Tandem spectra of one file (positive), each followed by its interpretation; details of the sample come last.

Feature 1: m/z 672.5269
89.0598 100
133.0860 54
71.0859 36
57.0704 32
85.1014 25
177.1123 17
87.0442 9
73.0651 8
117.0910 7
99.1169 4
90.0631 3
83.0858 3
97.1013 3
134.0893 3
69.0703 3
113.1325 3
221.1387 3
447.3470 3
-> Tentatively CCCCCCCCCCCCCCOCCOCCOCCOCCOCCOCCOCCOCCOCCOCCO or a related isomer (C34H70O11, [M+NH4]+). Class: Organooxygen compounds. Estimated probability 0.59. Retention time: 294 s.
Candidates for C34H70O11 [M+NH4]+, with the chance of each: CCCCCCCCCCCCCCOCCOCCOCCOCCOCCOCCOCCOCCOCCOCCO 0.59; none of these 0.41
Peaks: m/z 57.0704 C4H9+; m/z 71.0859 C5H11+; m/z 73.0651 C4H9O+; m/z 85.1014 C6H13+; m/z 87.0442 C4H7O2+; m/z 89.0598 C4H9O2+; m/z 99.1169 C7H15+; m/z 117.0910 C6H13O2+; m/z 133.0860 C6H13O3+; m/z 177.1123 C8H17O4+

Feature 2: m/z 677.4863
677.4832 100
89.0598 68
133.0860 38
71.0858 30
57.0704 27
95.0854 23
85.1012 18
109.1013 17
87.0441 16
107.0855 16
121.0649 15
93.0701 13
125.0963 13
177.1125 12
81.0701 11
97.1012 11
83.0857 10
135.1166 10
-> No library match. Candidate ion formulas, none certain: C36H69O11+ (100% of fragment height). Low-mass fragments fit 135.1166 C10H15+, 109.1013 C8H13+, 107.0855 C8H11+, 97.1012 C7H13+, 95.0854 C7H11+, 93.0701 C7H9+, 89.0598 C4H9O2+, 87.0441 C4H7O2+, 85.1012 C6H13+, 83.0857 C6H11+, 81.0701 C6H9+, 71.0858 C5H11+, 57.0704 C4H9+. Possible markers: 89.0598 (polyethylene glycol unit). Retention time: 295 s.

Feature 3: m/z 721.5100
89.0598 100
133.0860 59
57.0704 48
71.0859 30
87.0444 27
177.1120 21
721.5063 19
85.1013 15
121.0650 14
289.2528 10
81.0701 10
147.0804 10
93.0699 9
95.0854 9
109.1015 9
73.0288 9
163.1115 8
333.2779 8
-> Likely formula C36H74O12 ([M+Na]+, ion C36H74NaO12+). This ion alone may not settle the call. Estimated probability 0.75. Retention time: 295 s.
Peaks: m/z 57.0704 C4H9+; m/z 71.0859 C5H11+; m/z 73.0288 C3H5O2+; m/z 81.0701 C6H9+; m/z 85.1013 C6H13+; m/z 87.0444 C4H7O2+; m/z 89.0598 C4H9O2+; m/z 93.0699 C7H9+; m/z 95.0854 C7H11+; m/z 109.1015 C8H13+; m/z 121.0650 C8H9O+; m/z 133.0860 C6H13O3+; m/z 147.0804 C10H11O+; m/z 163.1115 C11H15O+; m/z 177.1120 C8H17O4+; m/z 289.2528 C20H33O+; m/z 721.5063 C36H74NaO12+ precursor

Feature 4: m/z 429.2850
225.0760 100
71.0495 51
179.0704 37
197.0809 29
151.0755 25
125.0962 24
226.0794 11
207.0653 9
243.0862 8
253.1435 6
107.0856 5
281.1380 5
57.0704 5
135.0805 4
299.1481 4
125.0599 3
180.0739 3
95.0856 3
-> Likely formula C23H40O7 ([M+H]+, ion C23H41O7+). Estimated probability 0.89. Retention time: 295 s.
Peaks: m/z 57.0704 C4H9+; m/z 71.0495 C4H7O+; m/z 107.0856 C8H11+; m/z 125.0962 C8H13O+; m/z 135.0805 C9H11O+; m/z 151.0755 C9H11O2+; m/z 179.0704 C10H11O3+; m/z 197.0809 C10H13O4+; m/z 207.0653 C11H11O4+; m/z 225.0760 C11H13O5+; m/z 243.0862 C11H15O6+; m/z 253.1435 C14H21O4+; m/z 299.1481 C15H23O6+

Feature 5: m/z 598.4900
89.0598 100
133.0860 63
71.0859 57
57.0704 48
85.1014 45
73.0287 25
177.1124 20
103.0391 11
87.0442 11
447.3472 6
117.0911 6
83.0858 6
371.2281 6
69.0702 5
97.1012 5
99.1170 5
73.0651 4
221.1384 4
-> Tentatively CCCCCCCCCCCCCCCOCCOCCOCCOCCOCCOCCOCCOCCO or a related isomer (C31H64O9, [M+NH4]+). Estimated probability 0.64. Retention time: 296 s.
Candidates for C31H64O9 [M+NH4]+, with the chance of each: CCCCCCCCCCCCCCCOCCOCCOCCOCCOCCOCCOCCOCCO 0.64; none of these 0.36
Peaks: m/z 57.0704 C4H9+; m/z 69.0702 C5H9+; m/z 71.0859 C5H11+; m/z 73.0287 C3H5O2+; m/z 73.0651 C4H9O+; m/z 83.0858 C6H11+; m/z 85.1014 C6H13+; m/z 87.0442 C4H7O2+; m/z 97.1012 C7H13+; m/z 99.1170 C7H15+; m/z 103.0391 C4H7O3+; m/z 117.0911 C6H13O2+; m/z 371.2281 C16H35O9+

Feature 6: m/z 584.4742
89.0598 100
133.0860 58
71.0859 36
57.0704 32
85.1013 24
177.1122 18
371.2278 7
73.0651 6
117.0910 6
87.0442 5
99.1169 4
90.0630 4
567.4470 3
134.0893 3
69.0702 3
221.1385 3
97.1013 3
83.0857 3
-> Tentatively CCCCCCCCCCCCCCOCCOCCOCCOCCOCCOCCOCCOCCO or a related isomer (C30H62O9, [M+NH4]+). Class: Organooxygen compounds. Estimated probability 0.51. Retention time: 296 s.
Candidates for C30H62O9 [M+NH4]+, with the chance of each: CCCCCCCCCCCCCCOCCOCCOCCOCCOCCOCCOCCOCCO 0.51; none of these 0.49
Peaks: m/z 57.0704 C4H9+; m/z 71.0859 C5H11+; m/z 73.0651 C4H9O+; m/z 85.1013 C6H13+; m/z 87.0442 C4H7O2+; m/z 89.0598 C4H9O2+; m/z 99.1169 C7H15+; m/z 117.0910 C6H13O2+; m/z 133.0860 C6H13O3+; m/z 177.1122 C8H17O4+; m/z 371.2278 C16H35O9+

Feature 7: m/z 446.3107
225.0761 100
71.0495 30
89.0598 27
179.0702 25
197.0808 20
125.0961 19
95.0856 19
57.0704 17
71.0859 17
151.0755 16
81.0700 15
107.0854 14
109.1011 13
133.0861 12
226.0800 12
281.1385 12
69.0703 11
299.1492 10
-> Likely formula C23H40O7 ([M+NH4]+, ion C23H44NO7+). Estimated probability 0.79. Retention time: 296 s.
Peaks: m/z 57.0704 C4H9+; m/z 69.0703 C5H9+; m/z 71.0495 C4H7O+; m/z 71.0859 C5H11+; m/z 81.0700 C6H9+; m/z 89.0598 C4H9O2+; m/z 95.0856 C7H11+; m/z 107.0854 C8H11+; m/z 109.1011 C8H13+; m/z 125.0961 C8H13O+; m/z 133.0861 C6H13O3+; m/z 151.0755 C9H11O2+; m/z 179.0702 C10H11O3+; m/z 197.0808 C10H13O4+; m/z 225.0761 C11H13O5+

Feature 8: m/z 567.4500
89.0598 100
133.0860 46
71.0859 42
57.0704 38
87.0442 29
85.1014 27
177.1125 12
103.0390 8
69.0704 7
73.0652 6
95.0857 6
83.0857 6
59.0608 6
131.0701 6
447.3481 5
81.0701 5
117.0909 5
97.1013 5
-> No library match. Formula: undetermined. Low-mass fragments fit 103.0390 C4H7O3+, 95.0857 C7H11+, 89.0598 C4H9O2+, 87.0442 C4H7O2+, 85.1014 C6H13+, 83.0857 C6H11+, 81.0701 C6H9+, 71.0859 C5H11+, 69.0704 C5H9+, 59.0608 C2H7N2+, 57.0704 C4H9+. Possible markers: 89.0598 (polyethylene glycol unit). Retention time: 297 s.

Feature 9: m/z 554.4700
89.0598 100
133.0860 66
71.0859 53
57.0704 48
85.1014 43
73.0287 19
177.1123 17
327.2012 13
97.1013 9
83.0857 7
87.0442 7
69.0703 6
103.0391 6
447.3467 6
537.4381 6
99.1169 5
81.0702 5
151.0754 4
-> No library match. Formula: undetermined. Low-mass fragments fit 103.0391 C4H7O3+, 99.1169 C7H15+, 97.1013 C7H13+, 89.0598 C4H9O2+, 87.0442 C4H7O2+, 85.1014 C6H13+, 83.0857 C6H11+, 73.0287 C3H5O2+, 71.0859 C5H11+, 69.0703 C5H9+, 57.0704 C4H9+. Possible markers: 89.0598 (polyethylene glycol unit). Retention time: 298 s.

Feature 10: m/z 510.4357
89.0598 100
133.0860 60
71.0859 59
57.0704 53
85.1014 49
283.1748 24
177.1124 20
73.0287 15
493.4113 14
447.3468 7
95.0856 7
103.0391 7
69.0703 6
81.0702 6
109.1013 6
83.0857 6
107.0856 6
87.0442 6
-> Tentatively CCCCCCCCCCCCCCCOCCOCCOCCOCCOCCOCCO or a related isomer (C27H56O7, [M+NH4]+). Class: Organooxygen compounds. Estimated probability 0.52. Retention time: 298 s.
Candidates for C27H56O7 [M+NH4]+, with the chance of each: CCCCCCCCCCCCCCCOCCOCCOCCOCCOCCOCCO 0.36; CCCCCCCCCCCCOCCOCCOCCOCCOCCOCCOC(C)C 0.05; none of these 0.59
Peaks: m/z 57.0704 C4H9+; m/z 69.0703 C5H9+; m/z 71.0859 C5H11+; m/z 73.0287 C3H5O2+; m/z 81.0702 C6H9+; m/z 83.0857 C6H11+; m/z 85.1014 C6H13+; m/z 87.0442 C4H7O2+; m/z 95.0856 C7H11+; m/z 103.0391 C4H7O3+; m/z 107.0856 C8H11+; m/z 109.1013 C8H13+; m/z 283.1748 C12H27O7+; m/z 493.4113 C27H57O7+

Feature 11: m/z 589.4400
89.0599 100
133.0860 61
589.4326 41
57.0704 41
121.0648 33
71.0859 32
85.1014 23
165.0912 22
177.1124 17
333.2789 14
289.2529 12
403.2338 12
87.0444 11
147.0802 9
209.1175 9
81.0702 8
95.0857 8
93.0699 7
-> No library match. Candidate ion formulas, none certain: C31H61N2O8+ (96% of fragment height). Low-mass fragments fit 95.0857 C7H11+, 93.0699 C7H9+, 89.0599 C4H9O2+, 87.0444 C4H7O2+, 85.1014 C6H13+, 81.0702 C6H9+, 71.0859 C5H11+, 57.0704 C4H9+. Possible markers: 89.0599 (polyethylene glycol unit). Retention time: 298 s.

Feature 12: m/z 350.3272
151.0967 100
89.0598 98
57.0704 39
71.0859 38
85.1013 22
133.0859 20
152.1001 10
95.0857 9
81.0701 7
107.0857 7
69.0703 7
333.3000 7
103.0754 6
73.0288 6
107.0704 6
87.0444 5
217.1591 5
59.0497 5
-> Tentatively 2-[2-(2-tridecoxyethoxy)ethoxy]ethanol, CCCCCCCCCCCCCOCCOCCOCCO or a related isomer (C19H40O4, [M+NH4]+). Class: Organooxygen compounds. Estimated probability 0.57. Retention time: 299 s.
Candidates for C19H40O4 [M+NH4]+, with the chance of each: 2-[2-(2-tridecoxyethoxy)ethoxy]ethanol, CCCCCCCCCCCCCOCCOCCOCCO 0.57; 2-[2-[2-(11-methyldodecoxy)ethoxy]ethoxy]ethanol, CC(C)CCCCCCCCCCOCCOCCOCCO 0.07; none of these 0.36
Peaks: m/z 57.0704 C4H9+; m/z 59.0497 C3H7O+; m/z 69.0703 C5H9+; m/z 71.0859 C5H11+; m/z 73.0288 C3H5O2+; m/z 81.0701 C6H9+; m/z 85.1013 C6H13+; m/z 87.0444 C4H7O2+; m/z 95.0857 C7H11+; m/z 103.0754 C5H11O2+; m/z 107.0704 C4H11O3+; m/z 107.0857 C8H11+; m/z 151.0967 C6H15O4+; m/z 333.3000 C19H41O4+

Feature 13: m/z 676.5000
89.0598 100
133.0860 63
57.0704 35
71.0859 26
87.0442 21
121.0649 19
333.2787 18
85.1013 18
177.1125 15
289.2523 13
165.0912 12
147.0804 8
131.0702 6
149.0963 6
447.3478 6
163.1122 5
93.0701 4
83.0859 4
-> Tentatively CCCCCCCCCCCCc1ccc(OCCOCCOCCOCCOCCOCCOCCOCCOCCO)cc1 or a related isomer (C36H66O10, [M+NH4]+). Class: Phenol ethers. Estimated probability 0.53. Retention time: 299 s.
Candidates for C36H66O10 [M+NH4]+, with the chance of each: CCCCCCCCCCCCc1ccc(OCCOCCOCCOCCOCCOCCOCCOCCOCCO)cc1 0.31; none of these 0.69
Peaks: m/z 57.0704 C4H9+; m/z 71.0859 C5H11+; m/z 83.0859 C6H11+; m/z 85.1013 C6H13+; m/z 87.0442 C4H7O2+; m/z 93.0701 C7H9+; m/z 121.0649 C8H9O+; m/z 131.0702 C6H11O3+; m/z 147.0804 C10H11O+; m/z 149.0963 C10H13O+; m/z 163.1122 C11H15O+; m/z 165.0912 C10H13O2+; m/z 289.2523 C20H33O+; m/z 333.2787 C22H37O2+

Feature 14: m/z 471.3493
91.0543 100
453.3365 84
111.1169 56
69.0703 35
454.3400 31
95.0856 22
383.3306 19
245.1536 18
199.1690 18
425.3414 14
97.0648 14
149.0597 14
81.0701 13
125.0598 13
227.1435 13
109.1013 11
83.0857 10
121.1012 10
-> Ion formula probably C30H47O4+. This scan alone may not settle the call. Estimated probability 0.73. Retention time: 299 s.
Peaks: m/z 69.0703 C5H9+; m/z 81.0701 C6H9+; m/z 83.0857 C6H11+; m/z 91.0543 C7H7+; m/z 95.0856 C7H11+; m/z 97.0648 C6H9O+; m/z 109.1013 C8H13+; m/z 111.1169 C8H15+; m/z 121.1012 C9H13+; m/z 125.0598 C7H9O2+; m/z 149.0597 C9H9O2+; m/z 199.1690 C12H23O2+; m/z 227.1435 C16H19O+; m/z 245.1536 C16H21O2+; m/z 383.3306 C27H43O+; m/z 425.3414 C29H45O2+; m/z 453.3365 C30H45O3+

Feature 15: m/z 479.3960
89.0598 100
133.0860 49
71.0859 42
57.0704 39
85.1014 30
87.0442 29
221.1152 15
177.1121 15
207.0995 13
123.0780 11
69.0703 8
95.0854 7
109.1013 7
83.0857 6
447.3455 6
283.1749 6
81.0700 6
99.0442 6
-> Tentatively 3,6,9,12,15,18-Hexaoxadotriacontan-1-ol, CCCCCCCCCCCCCCOCCOCCOCCOCCOCCOCCO or a related isomer (C26H54O7, [M+H]+). This scan alone may not settle the call. Estimated probability 0.59. Retention time: 299 s.
Candidates for C26H54O7 [M+H]+, with the chance of each: 3,6,9,12,15,18-Hexaoxadotriacontan-1-ol, CCCCCCCCCCCCCCOCCOCCOCCOCCOCCOCCO 0.59; none of these 0.41
Peaks: m/z 57.0704 C4H9+; m/z 69.0703 C5H9+; m/z 71.0859 C5H11+; m/z 81.0700 C6H9+; m/z 83.0857 C6H11+; m/z 85.1014 C6H13+; m/z 87.0442 C4H7O2+; m/z 95.0854 C7H11+; m/z 99.0442 C5H7O2+; m/z 109.1013 C8H13+; m/z 283.1749 C12H27O7+

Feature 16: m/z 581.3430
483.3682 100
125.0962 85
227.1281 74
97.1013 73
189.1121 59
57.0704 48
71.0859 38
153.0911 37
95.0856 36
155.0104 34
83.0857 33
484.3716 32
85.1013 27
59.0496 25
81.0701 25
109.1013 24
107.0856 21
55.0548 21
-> Probably PA 25:1;O2, C28H53O10P, as [M+H]+. Estimated probability 0.85. Retention time: 299 s.
Peaks: m/z 55.0548 C4H7+; m/z 57.0704 C4H9+; m/z 59.0496 C3H7O+; m/z 71.0859 C5H11+; m/z 81.0701 C6H9+; m/z 83.0857 C6H11+; m/z 85.1013 C6H13+; m/z 95.0856 C7H11+; m/z 97.1013 C7H13+; m/z 107.0856 C8H11+; m/z 109.1013 C8H13+; m/z 125.0962 C8H13O+; m/z 153.0911 C9H13O2+; m/z 155.0104 C3H8O5P+; m/z 189.1121 C9H17O4+; m/z 227.1281 C12H19O4+; m/z 483.3682 C28H51O6+

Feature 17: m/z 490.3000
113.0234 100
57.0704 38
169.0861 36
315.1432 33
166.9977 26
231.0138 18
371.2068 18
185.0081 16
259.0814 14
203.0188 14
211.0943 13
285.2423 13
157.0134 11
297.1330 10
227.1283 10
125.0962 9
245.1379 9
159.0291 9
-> Likely formula C24H40O9 ([M+NH4]+, ion C24H44NO9+). Class: Carboxylic acids and derivatives. This scan alone may not settle the call. Estimated probability 0.89. Retention time: 300 s.
Peaks: m/z 57.0704 C4H9+; m/z 113.0234 C5H5O3+; m/z 125.0962 C8H13O+; m/z 157.0134 C6H5O5+; m/z 159.0291 C6H7O5+; m/z 169.0861 C9H13O3+; m/z 185.0081 C7H5O6+; m/z 203.0188 C7H7O7+; m/z 227.1283 C12H19O4+; m/z 231.0138 C8H7O8+; m/z 245.1379 C12H21O5+; m/z 259.0814 C11H15O7+; m/z 285.2423 C17H33O3+; m/z 315.1432 C15H23O7+; m/z 371.2068 C19H31O7+

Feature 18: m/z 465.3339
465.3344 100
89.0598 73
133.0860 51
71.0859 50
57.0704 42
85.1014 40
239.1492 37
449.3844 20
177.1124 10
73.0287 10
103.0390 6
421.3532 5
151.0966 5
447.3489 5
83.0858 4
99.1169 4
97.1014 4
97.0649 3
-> Ion formula probably C29H46NaO3+. This ion alone may not settle the call. Estimated probability 0.85. Retention time: 300 s.
Peaks: m/z 57.0704 C4H9+; m/z 71.0859 C5H11+; m/z 73.0287 C3H5O2+; m/z 83.0858 C6H11+; m/z 85.1014 C6H13+; m/z 97.0649 C6H9O+; m/z 97.1014 C7H13+; m/z 99.1169 C7H15+; m/z 103.0390 C4H7O3+; m/z 465.3344 C29H46NaO3+ precursor

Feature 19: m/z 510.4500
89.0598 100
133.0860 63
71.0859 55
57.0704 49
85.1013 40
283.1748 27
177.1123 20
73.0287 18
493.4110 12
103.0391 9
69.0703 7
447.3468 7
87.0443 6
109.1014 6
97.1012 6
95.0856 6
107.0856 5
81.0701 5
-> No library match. Formula: undetermined. Low-mass fragments fit 109.1014 C8H13+, 107.0856 C8H11+, 103.0391 C4H7O3+, 97.1012 C7H13+, 95.0856 C7H11+, 89.0598 C4H9O2+, 87.0443 C4H7O2+, 85.1013 C6H13+, 73.0287 C3H5O2+, 71.0859 C5H11+, 69.0703 C5H9+, 57.0704 C4H9+. Possible markers: 89.0598 (polyethylene glycol unit). Retention time: 300 s.

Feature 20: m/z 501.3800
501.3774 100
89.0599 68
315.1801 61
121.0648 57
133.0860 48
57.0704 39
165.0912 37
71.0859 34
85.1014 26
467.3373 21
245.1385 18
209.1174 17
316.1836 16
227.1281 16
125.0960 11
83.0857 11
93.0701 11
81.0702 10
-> Ion formula probably C26H54NaO7+. This ion alone may not settle the call. Estimated probability 0.68. Retention time: 300 s.
Peaks: m/z 57.0704 C4H9+; m/z 71.0859 C5H11+; m/z 81.0702 C6H9+; m/z 83.0857 C6H11+; m/z 85.1014 C6H13+; m/z 93.0701 C7H9+; m/z 121.0648 C8H9O+; m/z 125.0960 C8H13O+; m/z 165.0912 C10H13O2+; m/z 209.1174 C12H17O3+; m/z 227.1281 C12H19O4+; m/z 245.1385 C12H21O5+; m/z 315.1801 C14H28NaO6+; m/z 501.3774 C26H54NaO7+ precursor

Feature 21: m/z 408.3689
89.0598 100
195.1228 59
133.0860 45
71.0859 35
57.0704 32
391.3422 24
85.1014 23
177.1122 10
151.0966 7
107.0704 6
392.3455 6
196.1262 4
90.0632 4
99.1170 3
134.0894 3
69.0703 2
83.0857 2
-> Tentatively 2-[2-[2-(2-tetradecoxyethoxy)ethoxy]ethoxy]ethanol, CCCCCCCCCCCCCCOCCOCCOCCOCCO or a related isomer (C22H46O5, [M+NH4]+). Class: Organooxygen compounds. Estimated probability 0.69. Retention time: 300 s.
Candidates for C22H46O5 [M+NH4]+, with the chance of each: 2-[2-[2-(2-tetradecoxyethoxy)ethoxy]ethoxy]ethanol, CCCCCCCCCCCCCCOCCOCCOCCOCCO 0.69; none of these 0.31
Peaks: m/z 57.0704 C4H9+; m/z 71.0859 C5H11+; m/z 85.1014 C6H13+; m/z 107.0704 C4H11O3+; m/z 151.0966 C6H15O4+; m/z 195.1228 C8H19O5+; m/z 391.3422 C22H47O5+

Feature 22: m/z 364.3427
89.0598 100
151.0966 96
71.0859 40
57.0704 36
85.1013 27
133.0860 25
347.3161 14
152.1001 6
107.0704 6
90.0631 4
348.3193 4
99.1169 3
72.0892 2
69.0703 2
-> Likely 2-[2-(2-tetradecoxyethoxy)ethoxy]ethanol, CCCCCCCCCCCCCCOCCOCCOCCO or a close isomer (C20H42O4, [M+NH4]+). Class: Organooxygen compounds. Estimated probability 0.70. Retention time: 301 s.
Candidates for C20H42O4 [M+NH4]+, with the chance of each: 2-[2-(2-tetradecoxyethoxy)ethoxy]ethanol, CCCCCCCCCCCCCCOCCOCCOCCO 0.70; none of these 0.30
Peaks: m/z 57.0704 C4H9+; m/z 71.0859 C5H11+; m/z 85.1013 C6H13+; m/z 107.0704 C4H11O3+; m/z 151.0966 C6H15O4+; m/z 347.3161 C20H43O4+

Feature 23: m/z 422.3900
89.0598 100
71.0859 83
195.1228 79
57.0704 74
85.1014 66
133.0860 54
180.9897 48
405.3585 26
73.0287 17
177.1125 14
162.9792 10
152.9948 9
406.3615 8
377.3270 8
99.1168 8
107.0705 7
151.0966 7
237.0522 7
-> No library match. Formula: undetermined. Low-mass fragments fit 107.0705 C4H11O3+, 99.1168 C7H15+, 89.0598 C4H9O2+, 85.1014 C6H13+, 73.0287 C3H5O2+, 71.0859 C5H11+, 57.0704 C4H9+. Possible markers: 89.0598 (polyethylene glycol unit). Retention time: 301 s.

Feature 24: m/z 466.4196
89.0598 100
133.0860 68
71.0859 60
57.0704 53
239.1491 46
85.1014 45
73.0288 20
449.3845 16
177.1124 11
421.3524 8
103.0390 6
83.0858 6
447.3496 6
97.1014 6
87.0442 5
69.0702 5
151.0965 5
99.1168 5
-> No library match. Formula: undetermined. Low-mass fragments fit 103.0390 C4H7O3+, 99.1168 C7H15+, 97.1014 C7H13+, 89.0598 C4H9O2+, 87.0442 C4H7O2+, 85.1014 C6H13+, 83.0858 C6H11+, 73.0288 C3H5O2+, 71.0859 C5H11+, 69.0702 C5H9+, 57.0704 C4H9+. Possible markers: 89.0598 (polyethylene glycol unit). Retention time: 302 s.

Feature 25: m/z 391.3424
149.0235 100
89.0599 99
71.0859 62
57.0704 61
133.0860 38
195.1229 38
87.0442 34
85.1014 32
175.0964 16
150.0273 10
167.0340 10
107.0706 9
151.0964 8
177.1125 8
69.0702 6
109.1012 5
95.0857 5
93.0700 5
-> Ion formula C22H47O5+; adduct and structure open. Class: Organooxygen compounds. Estimated probability 0.98. Retention time: 302 s.
Peaks: m/z 57.0704 C4H9+; m/z 69.0702 C5H9+; m/z 71.0859 C5H11+; m/z 85.1014 C6H13+; m/z 87.0442 C4H7O2+; m/z 93.0700 C7H9+; m/z 95.0857 C7H11+; m/z 107.0706 C4H11O3+; m/z 109.1012 C8H13+; m/z 151.0964 C6H15O4+; m/z 175.0964 C8H15O4+; m/z 195.1229 C8H19O5+

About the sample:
Sample origin: Homo sapiens
MS platform: Q Exactive
Method: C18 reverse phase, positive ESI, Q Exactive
Material: arm skin swab
Time: day 4
Extract: ethanol-water (9:1)
Accession: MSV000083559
